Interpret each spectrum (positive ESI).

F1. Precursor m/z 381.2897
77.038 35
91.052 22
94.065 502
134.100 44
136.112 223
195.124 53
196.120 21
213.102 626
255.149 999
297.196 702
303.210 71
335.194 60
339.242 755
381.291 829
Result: [M+H]+ of C25H36N2O; a weak lead is 1,3-bis[2,6-di(propan-2-yl)phenyl]urea, CC(C)c1cccc(C(C)C)c1NC(=O)Nc1c(C(C)C)cccc1C(C)C or something close to it. Likely class: Benzene and substituted derivatives. (p = 0.52). Eluted at 459 s.
Peak assignments: 381.291: precursor; 339.242: C22H31N2O+ (loss of C3H6); 303.210: C23H27+ (loss of C2H10N2O); 297.196: C19H25N2O+ (loss of C6H12); 255.149: C16H19N2O+; 213.102: C13H13N2O+; 136.112: C9H14N+; 94.065: C6H8N+
Ranked candidates for C25H36N2O [M+H]+: 1,3-bis[2,6-di(propan-2-yl)phenyl]urea, CC(C)c1cccc(C(C)C)c1NC(=O)Nc1c(C(C)C)cccc1C(C)C, p=0.37; other, p=0.63

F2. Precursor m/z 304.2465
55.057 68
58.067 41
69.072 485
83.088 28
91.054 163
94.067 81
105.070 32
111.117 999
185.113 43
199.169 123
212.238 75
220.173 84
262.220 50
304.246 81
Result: Best ion formula, uncertain: C16H34NO4+. This ion alone may not settle the call. (p = 0.58). Eluted at 453 s.
Peak assignments: 304.246: precursor; 212.238: C14H30N+ (loss of C2H4O4); 199.169: C12H23O2+; 111.117: C8H15+; 91.054: C7H7+

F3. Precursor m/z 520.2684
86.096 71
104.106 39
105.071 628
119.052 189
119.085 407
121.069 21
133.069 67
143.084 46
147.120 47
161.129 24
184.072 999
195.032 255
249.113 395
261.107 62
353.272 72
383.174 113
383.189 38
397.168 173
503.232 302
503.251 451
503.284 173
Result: Fragments with one fitting formula: 105.071 C8H9+, 86.096 C5H12N+. Eluted at 461 s.

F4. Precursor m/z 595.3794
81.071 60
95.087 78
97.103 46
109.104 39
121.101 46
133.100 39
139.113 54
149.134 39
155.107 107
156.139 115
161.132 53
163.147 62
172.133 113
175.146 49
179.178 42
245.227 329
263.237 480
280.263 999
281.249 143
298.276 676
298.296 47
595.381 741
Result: Best ion formula, uncertain: C31H56NaO9+. This ion alone may not settle the call. Much of the strong signal is not assigned to this ion. Eluted at 455 s.

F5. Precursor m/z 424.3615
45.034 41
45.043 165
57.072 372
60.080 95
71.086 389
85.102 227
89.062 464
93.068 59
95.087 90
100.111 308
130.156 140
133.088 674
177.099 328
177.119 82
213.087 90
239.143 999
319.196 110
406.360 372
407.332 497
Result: Best ion formula, uncertain: C22H50NO6+. Eluted at 455 s.

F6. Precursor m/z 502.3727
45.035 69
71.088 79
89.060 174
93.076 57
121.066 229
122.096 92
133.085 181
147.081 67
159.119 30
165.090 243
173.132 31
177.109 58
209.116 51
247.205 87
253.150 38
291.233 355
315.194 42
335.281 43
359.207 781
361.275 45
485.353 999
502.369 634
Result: Likely formula C27H48O7 ([M+NH4]+, ion C27H52NO7+). Likely class: Benzene and substituted derivatives. (p = 0.89). Eluted at 462 s.
Peak assignments: 502.369: precursor; 359.207: C18H31O7+; 247.205: C17H27O+; 209.116: C12H17O3+; 165.090: C10H13O2+; 147.081: C10H11O+; 121.066: C8H9O+; 45.035: C2H5O+
Ranked candidates for C27H48O7 [M+NH4]+: CCCCCCC(C)(C)c1ccc(OCCOCCOCCOCCOCCOCCO)cc1, p=0.13; CCCCCCCCCc1ccc(OCCOCCOCCOCCOCCOCCO)cc1, p=0.12; other, p=0.75

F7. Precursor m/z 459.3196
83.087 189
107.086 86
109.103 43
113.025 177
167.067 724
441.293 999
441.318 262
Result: Best ion formula, uncertain: C30H44NaO2+. This ion alone may not settle the call. Eluted at 454 s.

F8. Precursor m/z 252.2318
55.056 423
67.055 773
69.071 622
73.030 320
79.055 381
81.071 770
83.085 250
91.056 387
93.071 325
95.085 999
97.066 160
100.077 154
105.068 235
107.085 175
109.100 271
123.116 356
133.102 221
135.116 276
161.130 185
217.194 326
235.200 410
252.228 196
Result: A weak lead: FA 16:2 amide, C16H29NO, [M+H]+. (p = 0.53). Eluted at 461 s.
Peak assignments: 217.194: C16H25+ (loss of H2O + NH3); 135.116: C10H15+; 133.102: C10H13+; 123.116: C9H15+; 109.100: C8H13+; 107.085: C8H11+; 105.068: C8H9+; 100.077: C5H10NO+; 97.066: C6H9O+; 95.085: C7H11+; 93.071: C7H9+; 83.085: C6H11+; 81.071: C6H9+; 79.055: C6H7+; 69.071: C5H9+; 67.055: C5H7+; 55.056: C4H7+

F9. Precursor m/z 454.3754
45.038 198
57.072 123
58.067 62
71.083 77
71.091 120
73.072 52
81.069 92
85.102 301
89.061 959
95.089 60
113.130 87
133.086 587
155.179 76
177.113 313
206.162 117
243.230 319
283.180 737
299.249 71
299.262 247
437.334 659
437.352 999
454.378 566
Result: The ion is C23H52NO7+. A better scan would help confirm this. Eluted at 460 s.

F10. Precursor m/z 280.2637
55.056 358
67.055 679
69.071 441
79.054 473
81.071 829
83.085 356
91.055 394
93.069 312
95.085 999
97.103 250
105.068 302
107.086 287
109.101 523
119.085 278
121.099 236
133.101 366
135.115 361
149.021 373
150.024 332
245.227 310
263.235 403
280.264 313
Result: The ion is C18H34NO+. (p = 1.00). Eluted at 458 s.
Peak assignments: 280.264: precursor; 263.235: C18H31O+ (loss of NH3); 245.227: C18H29+ (loss of H2O + NH3); 133.101: C10H13+; 119.085: C9H11+; 109.101: C8H13+; 107.086: C8H11+; 105.068: C8H9+; 95.085: C7H11+; 93.069: C7H9+; 91.055: C7H7+; 83.085: C6H11+; 81.071: C6H9+; 79.054: C6H7+; 69.071: C5H9+; 67.055: C5H7+; 55.056: C4H7+

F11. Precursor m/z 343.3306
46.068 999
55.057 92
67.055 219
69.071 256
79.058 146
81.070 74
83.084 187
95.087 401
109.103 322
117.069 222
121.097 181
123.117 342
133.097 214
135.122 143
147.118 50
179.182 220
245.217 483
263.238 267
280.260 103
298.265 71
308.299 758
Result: Fragments with one fitting formula: 123.117 C9H15+, 95.087 C7H11+, 69.071 C5H9+, 67.055 C5H7+. Eluted at 456 s.

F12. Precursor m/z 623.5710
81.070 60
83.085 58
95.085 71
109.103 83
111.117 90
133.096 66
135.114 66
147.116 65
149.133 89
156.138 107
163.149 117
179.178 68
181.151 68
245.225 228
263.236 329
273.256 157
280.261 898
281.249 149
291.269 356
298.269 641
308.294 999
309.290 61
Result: Fragments with one fitting formula: 163.149 C12H19+, 149.133 C11H17+, 133.096 C5H13N2O2+, 111.117 C8H15+, 83.085 C6H11+, 81.070 C6H9+. Eluted at 458 s.

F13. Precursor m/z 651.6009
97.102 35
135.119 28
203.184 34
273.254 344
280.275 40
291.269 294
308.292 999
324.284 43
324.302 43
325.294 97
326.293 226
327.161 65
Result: Best ion formula, uncertain: C40H79N2O4+. A better scan would help confirm this. (p = 0.79). Eluted at 459 s.
Peak assignments: 308.292: C20H38NO+; 291.269: C20H35O+; 273.254: C15H33N2O2+

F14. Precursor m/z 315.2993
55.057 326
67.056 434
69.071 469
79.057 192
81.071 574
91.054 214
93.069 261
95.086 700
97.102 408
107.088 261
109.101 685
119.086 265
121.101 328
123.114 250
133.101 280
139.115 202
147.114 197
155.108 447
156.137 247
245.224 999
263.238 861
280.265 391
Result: Candidate ion formulas, none certain: C18H39N2O2+, score 0.12. Fragments with one fitting formula: 109.101 C8H13+, 97.102 C7H13+, 95.086 C7H11+, 81.071 C6H9+, 69.071 C5H9+. Eluted at 456 s.

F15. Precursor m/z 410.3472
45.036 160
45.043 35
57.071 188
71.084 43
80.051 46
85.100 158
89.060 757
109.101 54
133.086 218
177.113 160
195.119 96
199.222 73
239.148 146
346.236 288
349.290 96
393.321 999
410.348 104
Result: [M+NH4]+ of C21H44O6; a weak lead is 2-[2-[2-[2-(2-undecoxyethoxy)ethoxy]ethoxy]ethoxy]ethanol, CCCCCCCCCCCOCCOCCOCCOCCOCCO or something close to it. Likely class: Organooxygen compounds. (p = 0.52). Eluted at 462 s.
Peak assignments: 410.348: precursor; 393.321: C21H45O6+ (loss of NH3); 239.148: C10H23O6+; 109.101: C8H13+; 85.100: C6H13+; 71.084: C5H11+; 57.071: C4H9+
Ranked candidates for C21H44O6 [M+NH4]+: 2-[2-[2-[2-(2-undecoxyethoxy)ethoxy]ethoxy]ethoxy]ethanol, CCCCCCCCCCCOCCOCCOCCOCCOCCO, p=0.42; CCC(C)CCCCCCCOCCOCCOCCOCCOCCO, p=0.04; CC(C)CCCCCCCCOCCOCCOCCOCCOCCO, p=0.03; other, p=0.51

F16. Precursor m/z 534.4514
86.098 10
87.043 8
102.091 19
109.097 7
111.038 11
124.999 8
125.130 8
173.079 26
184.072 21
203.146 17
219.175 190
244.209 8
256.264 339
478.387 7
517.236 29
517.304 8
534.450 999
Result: Best ion formula, uncertain: C33H60NO4+. (p = 0.52). Eluted at 458 s.
Peak assignments: 534.450: precursor; 256.264: C16H34NO+; 219.175: C15H23O+; 102.091: C5H12NO+
Ranked candidates for C33H59NO4 [M+H]+: CCCCCCCCCCCCN(CCO)CCOC(=O)CCc1cc(C(C)(C)C)c(O)c(C(C)(C)C)c1 (in silico), p=0.13; other, p=0.87

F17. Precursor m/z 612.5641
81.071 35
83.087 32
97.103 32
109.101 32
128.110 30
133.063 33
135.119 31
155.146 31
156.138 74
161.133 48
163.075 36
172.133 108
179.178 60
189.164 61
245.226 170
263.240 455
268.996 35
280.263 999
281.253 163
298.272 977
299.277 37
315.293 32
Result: Best ion formula, uncertain: C36H74N3O4+. This ion alone may not settle the call. (p = 0.67). Eluted at 456 s.
Peak assignments: 298.272: C18H36NO2+; 280.263: C18H34NO+; 245.226: C18H29+; 189.164: C14H21+; 172.133: C9H18NO2+; 161.133: C12H17+; 156.138: C9H18NO+

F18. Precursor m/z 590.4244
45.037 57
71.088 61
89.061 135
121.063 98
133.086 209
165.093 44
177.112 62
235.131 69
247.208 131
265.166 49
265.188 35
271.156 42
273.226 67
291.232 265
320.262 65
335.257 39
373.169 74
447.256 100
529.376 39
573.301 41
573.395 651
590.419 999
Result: Losses from the precursor: NH3 to 573.395. Eluted at 456 s.

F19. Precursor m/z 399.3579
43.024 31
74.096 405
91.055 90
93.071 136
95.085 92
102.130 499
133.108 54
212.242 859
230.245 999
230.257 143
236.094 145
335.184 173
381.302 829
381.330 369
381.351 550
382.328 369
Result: Best ion formula, uncertain: C23H47N2O3+. Much of the strong signal is not assigned to this ion. Eluted at 457 s.

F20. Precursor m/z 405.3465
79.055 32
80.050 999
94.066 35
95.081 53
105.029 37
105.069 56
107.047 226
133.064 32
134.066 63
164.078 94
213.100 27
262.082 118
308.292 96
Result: Candidate ion formulas, none certain: C25H45N2O2+, score 0.28. Fragments with one fitting formula: 80.050 C5H6N+. Eluted at 459 s.

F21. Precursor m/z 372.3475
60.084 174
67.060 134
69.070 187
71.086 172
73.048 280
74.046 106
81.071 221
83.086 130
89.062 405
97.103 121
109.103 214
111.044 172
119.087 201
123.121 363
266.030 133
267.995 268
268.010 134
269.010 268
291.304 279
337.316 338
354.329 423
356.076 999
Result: Best ion formula, uncertain: C22H46NO3+. Much of the strong signal is not assigned to this ion. Eluted at 460 s.

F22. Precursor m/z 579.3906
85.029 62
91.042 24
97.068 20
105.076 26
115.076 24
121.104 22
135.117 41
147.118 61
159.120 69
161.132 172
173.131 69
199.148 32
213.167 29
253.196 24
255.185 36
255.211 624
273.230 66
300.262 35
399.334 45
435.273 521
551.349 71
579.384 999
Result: [M+H]+ of C33H54O8; probably Timosaponin a1, CC1CCC2(OC1)OC1CC3C4CCC5CC(OC6OC(CO)C(O)C(O)C6O)CCC5(C)C4CCC3(C)C1C2C or a near isomer. (p = 0.82). Eluted at 460 s.
Peak assignments: 579.384: precursor; 435.273: C25H39O6+; 255.211: C19H27+; 199.148: C15H19+; 173.131: C13H17+; 161.132: C12H17+; 147.118: C11H15+; 135.117: C10H15+; 85.029: C4H5O2+
Ranked candidates for C33H54O8 [M+H]+: Timosaponin a1, CC1CCC2(OC1)OC1CC3C4CCC5CC(OC6OC(CO)C(O)C(O)C6O)CCC5(C)C4CCC3(C)C1C2C, p=0.23; CC1CCC2(OC1)OC1CC3C4CCC5CC(OC(O)C(O)=C(O)C(O)CCO)CCC5(C)C4CCC3(C)C1C2C, p=0.04; other, p=0.73

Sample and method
Source given for the study: unidentified soil organisms
Acquired on: TripleTOF 5600
Material: soil
Method: positive mode, TripleTOF 5600
Title: Nitrogen deposition soil samples
